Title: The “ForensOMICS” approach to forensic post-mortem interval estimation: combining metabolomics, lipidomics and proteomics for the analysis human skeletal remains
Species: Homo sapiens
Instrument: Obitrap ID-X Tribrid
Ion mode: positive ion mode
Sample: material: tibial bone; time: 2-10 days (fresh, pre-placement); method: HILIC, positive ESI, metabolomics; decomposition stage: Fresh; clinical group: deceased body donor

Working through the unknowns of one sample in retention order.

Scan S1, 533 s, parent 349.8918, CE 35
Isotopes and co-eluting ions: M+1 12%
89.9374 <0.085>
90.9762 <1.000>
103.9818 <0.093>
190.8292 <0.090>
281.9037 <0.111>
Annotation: Reads as inorganic or metal-containing ion.

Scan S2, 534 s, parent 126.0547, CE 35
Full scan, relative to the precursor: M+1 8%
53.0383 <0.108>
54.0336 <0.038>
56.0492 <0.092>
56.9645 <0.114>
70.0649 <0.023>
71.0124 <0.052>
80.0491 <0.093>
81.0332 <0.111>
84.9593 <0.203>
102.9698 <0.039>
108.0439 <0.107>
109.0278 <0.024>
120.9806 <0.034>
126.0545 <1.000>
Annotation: C6H8NO2+; most likely C6H7NO2 as [M+H]+. No structure assigned.
Possible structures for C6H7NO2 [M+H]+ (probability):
  7-methyl-4H-1,4-oxazepin-5-one, CC1=CC(=O)NC=CO1: 9%
  2-methyl-4H-1,4-oxazepin-5-one, CC1=CNC(=O)C=CO1: 6%
  Cc1occc(=O)c1N (in silico): 4%
  2-methyl-1,4-oxazepin-6-ol, CC1=CN=CC(O)=CO1: 3%
  Cc1c(N)occc1=O (in silico): 3%
  none of these: 75%
Peak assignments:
  126.0545 = precursor
  109.0278 = C6H5O2+
  108.0439 = C6H6NO+
  81.0332 = C5H5O+
  80.0491 = C5H6N+
  71.0124 = C3H3O2+
  70.0649 = C4H8N+
  56.0492 = C3H6N+
  54.0336 = C3H4N+
  53.0383 = C4H5+

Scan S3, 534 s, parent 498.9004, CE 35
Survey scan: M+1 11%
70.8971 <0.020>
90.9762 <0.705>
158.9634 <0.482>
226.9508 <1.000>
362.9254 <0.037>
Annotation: Reads as salt cluster ion (C7H3O10F6Na6+).

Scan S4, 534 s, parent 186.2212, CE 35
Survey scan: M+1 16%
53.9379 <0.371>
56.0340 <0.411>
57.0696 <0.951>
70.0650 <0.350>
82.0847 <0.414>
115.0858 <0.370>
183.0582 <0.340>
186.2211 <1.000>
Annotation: Ion formula probably C12H28N+.

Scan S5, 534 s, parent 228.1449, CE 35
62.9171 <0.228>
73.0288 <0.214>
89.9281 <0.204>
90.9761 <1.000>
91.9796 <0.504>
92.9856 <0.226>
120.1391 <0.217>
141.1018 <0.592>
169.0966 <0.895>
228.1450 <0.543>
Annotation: Ion formula probably C9H18N5O2+. The spectrum may be mixed.

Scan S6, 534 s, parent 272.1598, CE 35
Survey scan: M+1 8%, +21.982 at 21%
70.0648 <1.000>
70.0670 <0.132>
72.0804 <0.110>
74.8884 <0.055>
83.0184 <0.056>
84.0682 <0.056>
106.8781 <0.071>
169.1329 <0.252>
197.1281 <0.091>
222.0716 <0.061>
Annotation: [M+H]+ of C12H21N3O4; probably Pro-Val-Gly, CC(C)C(NC(=O)C1CCCN1)C(=O)NCC(=O)O or a near isomer. Class: Carboxylic acids and derivatives.
Possible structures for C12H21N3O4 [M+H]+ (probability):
  Pro-Val-Gly, CC(C)C(NC(=O)C1CCCN1)C(=O)NCC(=O)O: 79%
  none of these: 21%
Peak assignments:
  197.1281 = C10H17N2O2+
  169.1329 = C9H17N2O+
  72.0804 = C4H10N+
  70.0648 = C4H8N+

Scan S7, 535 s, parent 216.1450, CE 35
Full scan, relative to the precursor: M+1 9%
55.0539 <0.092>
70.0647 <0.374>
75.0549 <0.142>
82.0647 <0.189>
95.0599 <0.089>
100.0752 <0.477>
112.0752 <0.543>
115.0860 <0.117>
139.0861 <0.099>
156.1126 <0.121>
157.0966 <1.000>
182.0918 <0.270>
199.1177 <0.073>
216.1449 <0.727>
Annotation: Likely NC(=O)CNC(=O)CCCCN=C(N)N (C8H17N5O2, [M+H]+). Class: Carboxylic acids and derivatives.
Possible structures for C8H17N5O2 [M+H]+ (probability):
  NC(=O)CNC(=O)CCCCN=C(N)N: 71%
  NCC(=O)NC(C=O)CCCN=C(N)N: 5%
  none of these: 24%
Peak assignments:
  216.1449 = precursor
  199.1177 = C8H15N4O2+
  157.0966 = C7H13N2O2+
  156.1126 = C7H14N3O+
  139.0861 = C7H11N2O+
  115.0860 = C5H11N2O+
  112.0752 = C6H10NO+
  100.0752 = C5H10NO+
  95.0599 = C5H7N2+
  82.0647 = C5H8N+
  75.0549 = C2H7N2O+
  70.0647 = C4H8N+
  55.0539 = C4H7+

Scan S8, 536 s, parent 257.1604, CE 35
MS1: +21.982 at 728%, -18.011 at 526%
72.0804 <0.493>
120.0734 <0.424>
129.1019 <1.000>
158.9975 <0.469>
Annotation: C11H21N4O3+; most likely C11H20N4O3 as [M+H]+. No structure assigned. A better scan would help confirm this.
Peak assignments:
  129.1019 = C6H13N2O+
  72.0804 = C4H10N+

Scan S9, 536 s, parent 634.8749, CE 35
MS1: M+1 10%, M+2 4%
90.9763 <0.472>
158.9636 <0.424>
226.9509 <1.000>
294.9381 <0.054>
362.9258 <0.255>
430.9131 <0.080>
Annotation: Reads as inorganic or metal-containing ion.

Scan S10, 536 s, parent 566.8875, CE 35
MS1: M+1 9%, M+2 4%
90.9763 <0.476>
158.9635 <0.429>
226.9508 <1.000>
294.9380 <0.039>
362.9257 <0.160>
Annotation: Reads as inorganic or metal-containing ion.

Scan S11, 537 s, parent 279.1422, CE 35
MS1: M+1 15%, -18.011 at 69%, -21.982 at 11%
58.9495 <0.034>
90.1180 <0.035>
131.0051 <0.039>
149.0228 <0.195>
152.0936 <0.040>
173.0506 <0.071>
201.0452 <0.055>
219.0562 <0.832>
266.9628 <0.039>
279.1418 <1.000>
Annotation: The ion is C11H20N4NaO3+. This ion alone may not settle the call.

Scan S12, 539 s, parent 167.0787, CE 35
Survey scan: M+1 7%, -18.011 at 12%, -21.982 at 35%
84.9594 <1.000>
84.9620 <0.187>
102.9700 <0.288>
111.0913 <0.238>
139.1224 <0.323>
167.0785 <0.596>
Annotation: Reads as inorganic or metal-containing ion. A better scan would help confirm this.

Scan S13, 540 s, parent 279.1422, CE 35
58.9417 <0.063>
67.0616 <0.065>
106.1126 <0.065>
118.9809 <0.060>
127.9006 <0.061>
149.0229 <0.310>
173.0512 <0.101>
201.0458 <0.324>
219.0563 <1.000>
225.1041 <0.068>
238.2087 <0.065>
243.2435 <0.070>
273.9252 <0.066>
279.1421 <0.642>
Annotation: The ion is C11H20N4NaO3+. This ion alone may not settle the call. The spectrum may be mixed.

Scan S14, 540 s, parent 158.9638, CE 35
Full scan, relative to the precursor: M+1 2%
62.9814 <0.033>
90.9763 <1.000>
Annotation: Reads as inorganic or metal-containing ion.

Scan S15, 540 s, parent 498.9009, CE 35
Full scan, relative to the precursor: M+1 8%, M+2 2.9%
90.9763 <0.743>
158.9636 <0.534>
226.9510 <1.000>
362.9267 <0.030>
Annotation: Reads as salt cluster ion (C7H3O10F6Na6+).

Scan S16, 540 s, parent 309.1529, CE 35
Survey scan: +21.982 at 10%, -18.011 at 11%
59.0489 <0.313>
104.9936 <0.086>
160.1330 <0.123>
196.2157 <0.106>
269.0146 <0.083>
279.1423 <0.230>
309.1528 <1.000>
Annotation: C12H22N4NaO4+; most likely C12H22N4O4 as [M+Na]+. No structure assigned. A better scan would help confirm this.
Peak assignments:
  309.1528 = precursor
  279.1423 = C11H20N4NaO3+
  160.1330 = C8H18NO2+
  59.0489 = C3H7O+

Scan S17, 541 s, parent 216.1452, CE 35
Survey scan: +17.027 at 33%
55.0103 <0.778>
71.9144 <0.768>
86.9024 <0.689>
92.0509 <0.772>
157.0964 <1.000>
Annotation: The ion is C8H18N5O2+. A better scan would help confirm this. Some main peaks are unassigned, so the spectrum may be mixed.

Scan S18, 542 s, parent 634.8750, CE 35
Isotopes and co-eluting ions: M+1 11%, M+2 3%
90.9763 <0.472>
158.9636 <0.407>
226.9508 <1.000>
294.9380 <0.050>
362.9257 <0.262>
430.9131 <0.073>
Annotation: Reads as inorganic or metal-containing ion.

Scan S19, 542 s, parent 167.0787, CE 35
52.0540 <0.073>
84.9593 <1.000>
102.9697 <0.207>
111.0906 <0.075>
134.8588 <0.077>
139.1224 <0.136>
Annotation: Reads as inorganic or metal-containing ion. A better scan would help confirm this. The spectrum may be mixed.

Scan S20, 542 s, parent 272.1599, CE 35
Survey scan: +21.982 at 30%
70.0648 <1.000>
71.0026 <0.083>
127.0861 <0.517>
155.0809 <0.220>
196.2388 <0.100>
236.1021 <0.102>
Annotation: [M+H]+ of C12H21N3O4; a weak lead is Gly-Pro-Val, CC(C)C(NC(=O)C1CCCN1C(=O)CN)C(=O)O or something close to it. Class: Polypeptides.
Possible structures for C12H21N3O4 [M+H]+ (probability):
  Gly-Pro-Val, CC(C)C(NC(=O)C1CCCN1C(=O)CN)C(=O)O: 65%
  none of these: 35%
Peak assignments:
  155.0809 = C7H11N2O2+
  127.0861 = C6H11N2O+
  70.0648 = C4H8N+

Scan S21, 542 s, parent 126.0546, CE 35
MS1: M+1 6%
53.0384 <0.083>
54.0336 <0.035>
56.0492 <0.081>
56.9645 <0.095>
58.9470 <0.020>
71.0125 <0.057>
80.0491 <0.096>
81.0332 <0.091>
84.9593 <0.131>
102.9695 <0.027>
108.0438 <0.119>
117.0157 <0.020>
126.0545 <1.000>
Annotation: C6H8NO2+; most likely C6H7NO2 as [M+H]+. No structure assigned.
Possible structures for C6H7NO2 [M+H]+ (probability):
  2-methyl-4H-1,4-oxazepin-5-one, CC1=CNC(=O)C=CO1: 5%
  5-hydroxy-2-methyl-3H-pyridin-4-one, CC1=NC=C(O)C(=O)C1: 4%
  5-hydroxy-6-methyl-3H-pyridin-4-one, CC1=C(O)C(=O)CC=N1: 3%
  none of these: 88%
Peak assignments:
  126.0545 = precursor
  108.0438 = C6H6NO+
  81.0332 = C5H5O+
  80.0491 = C5H6N+
  71.0125 = C3H3O2+
  56.0492 = C3H6N+
  54.0336 = C3H4N+
  53.0384 = C4H5+

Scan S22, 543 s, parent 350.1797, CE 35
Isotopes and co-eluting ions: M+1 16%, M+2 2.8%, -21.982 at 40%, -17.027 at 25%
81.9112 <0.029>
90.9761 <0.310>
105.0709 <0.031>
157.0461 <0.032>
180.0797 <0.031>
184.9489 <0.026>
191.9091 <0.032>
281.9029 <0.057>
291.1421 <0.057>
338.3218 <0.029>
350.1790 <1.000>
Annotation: Ion formula probably C14H25N5NaO4+. This ion alone may not settle the call.

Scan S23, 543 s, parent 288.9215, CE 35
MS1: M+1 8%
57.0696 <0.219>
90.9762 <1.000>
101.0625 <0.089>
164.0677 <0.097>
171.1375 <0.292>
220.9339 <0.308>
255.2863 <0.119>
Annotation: Not annotated.

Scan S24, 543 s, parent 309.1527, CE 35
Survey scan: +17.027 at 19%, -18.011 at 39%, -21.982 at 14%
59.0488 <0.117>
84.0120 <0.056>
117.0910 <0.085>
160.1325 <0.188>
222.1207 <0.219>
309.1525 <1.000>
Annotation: C12H22N4NaO4+; most likely C12H22N4O4 as [M+Na]+. No structure assigned. A better scan would help confirm this.
Peak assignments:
  309.1525 = precursor
  222.1207 = C9H17N3NaO2+
  160.1325 = C8H18NO2+
  117.0910 = C6H13O2+
  59.0488 = C3H7O+

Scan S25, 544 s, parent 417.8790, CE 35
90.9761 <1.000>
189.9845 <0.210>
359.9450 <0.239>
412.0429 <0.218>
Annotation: Reads as inorganic or metal-containing ion.

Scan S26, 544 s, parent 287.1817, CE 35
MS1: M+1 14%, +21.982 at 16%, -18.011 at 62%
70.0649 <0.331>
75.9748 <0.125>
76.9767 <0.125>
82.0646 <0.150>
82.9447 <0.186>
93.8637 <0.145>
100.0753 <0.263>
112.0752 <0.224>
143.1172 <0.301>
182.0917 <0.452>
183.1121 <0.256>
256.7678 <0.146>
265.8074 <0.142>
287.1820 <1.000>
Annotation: Ion formula probably C11H23N6O3+.
Peak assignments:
  287.1820 = precursor
  183.1121 = C9H15N2O2+
  182.0917 = C8H12N3O2+
  143.1172 = C7H15N2O+
  112.0752 = C6H10NO+
  100.0753 = C5H10NO+
  82.0646 = C5H8N+
  70.0649 = C4H8N+

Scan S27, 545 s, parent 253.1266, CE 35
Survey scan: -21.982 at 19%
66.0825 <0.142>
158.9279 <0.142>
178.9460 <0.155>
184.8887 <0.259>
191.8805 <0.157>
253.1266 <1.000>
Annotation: The ion is C9H18N4NaO3+. This ion alone may not settle the call.

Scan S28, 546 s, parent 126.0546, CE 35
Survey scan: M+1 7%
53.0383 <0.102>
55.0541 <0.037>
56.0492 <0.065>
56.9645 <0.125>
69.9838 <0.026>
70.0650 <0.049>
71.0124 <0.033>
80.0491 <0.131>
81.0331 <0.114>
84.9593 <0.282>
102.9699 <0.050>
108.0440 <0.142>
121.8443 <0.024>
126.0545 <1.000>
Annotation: C6H8NO2+; most likely C6H7NO2 as [M+H]+. No structure assigned.
Possible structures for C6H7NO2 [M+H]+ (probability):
  2-methyl-4H-1,4-oxazepin-5-one, CC1=CNC(=O)C=CO1: 5%
  5-hydroxy-2-methyl-3H-pyridin-4-one, CC1=NC=C(O)C(=O)C1: 4%
  5-hydroxy-6-methyl-3H-pyridin-4-one, CC1=C(O)C(=O)CC=N1: 3%
  none of these: 88%
Peak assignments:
  126.0545 = precursor
  108.0440 = C6H6NO+
  81.0331 = C5H5O+
  80.0491 = C5H6N+
  71.0124 = C3H3O2+
  70.0650 = C4H8N+
  56.0492 = C3H6N+
  55.0541 = C4H7+
  53.0383 = C4H5+

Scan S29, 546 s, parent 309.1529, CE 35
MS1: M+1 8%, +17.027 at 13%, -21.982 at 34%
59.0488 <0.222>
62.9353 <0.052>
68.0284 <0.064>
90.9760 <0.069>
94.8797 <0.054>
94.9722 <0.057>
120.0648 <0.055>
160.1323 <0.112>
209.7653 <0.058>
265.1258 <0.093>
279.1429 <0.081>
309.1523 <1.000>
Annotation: C12H22N4NaO4+; most likely C12H22N4O4 as [M+Na]+. No structure assigned. A better scan would help confirm this.
Peak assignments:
  309.1523 = precursor
  265.1258 = C10H18N4NaO3+
  160.1323 = C8H18NO2+
  120.0648 = C4H10NO3+
  59.0488 = C3H7O+
